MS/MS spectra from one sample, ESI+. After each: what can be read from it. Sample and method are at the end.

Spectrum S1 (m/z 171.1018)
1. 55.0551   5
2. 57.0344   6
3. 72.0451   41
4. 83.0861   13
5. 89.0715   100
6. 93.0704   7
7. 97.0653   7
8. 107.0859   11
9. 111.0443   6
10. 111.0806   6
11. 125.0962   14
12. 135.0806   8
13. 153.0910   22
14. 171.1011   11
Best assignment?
Ion C9H15O3+, likely [M+H]+ of C9H14O3; structure open. It comes off at 5.7 min.

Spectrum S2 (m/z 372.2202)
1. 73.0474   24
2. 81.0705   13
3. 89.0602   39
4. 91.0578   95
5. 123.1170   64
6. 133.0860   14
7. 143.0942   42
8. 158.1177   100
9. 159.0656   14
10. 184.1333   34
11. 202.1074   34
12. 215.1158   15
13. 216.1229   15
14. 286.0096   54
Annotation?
Tentative composition C19H34NO4S+. Estimated probability 0.53. It comes off at 5.7 min.
Assigned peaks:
- 216.1229 C10H18NO4+
- 202.1074 C9H16NO4+
- 184.1333 C10H18NO2+
- 159.0656 C7H11O4+
- 158.1177 C8H16NO2+
- 123.1170 C9H15+
- 91.0578 C4H11S+
- 81.0705 C6H9+

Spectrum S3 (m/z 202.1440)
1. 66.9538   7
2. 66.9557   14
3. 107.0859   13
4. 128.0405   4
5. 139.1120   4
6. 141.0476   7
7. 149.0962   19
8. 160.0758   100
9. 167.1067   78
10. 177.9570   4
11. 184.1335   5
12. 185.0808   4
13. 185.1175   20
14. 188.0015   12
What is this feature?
Composition C10H20NO3+; not identified further. Estimated probability 0.97. It comes off at 5.7 min.
Assigned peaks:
- 185.1175 C10H17O3+
- 184.1335 C10H18NO2+
- 167.1067 C10H15O2+
- 149.0962 C10H13O+
- 139.1120 C9H15O+
- 107.0859 C8H11+

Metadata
Organism listed for the study: Bathymodiolus antarcticus|1684310
Instrument: Q Exactive
Preparation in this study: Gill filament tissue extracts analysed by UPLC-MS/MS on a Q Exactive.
Material: gill filament
Study: MetaboLights MTBLS746 - GNPS Spatial metabolomics of in situ, host-microbe interactions (UPLC-MS/MS assay)
Tags: GNPS Metabolomics MetaboLights
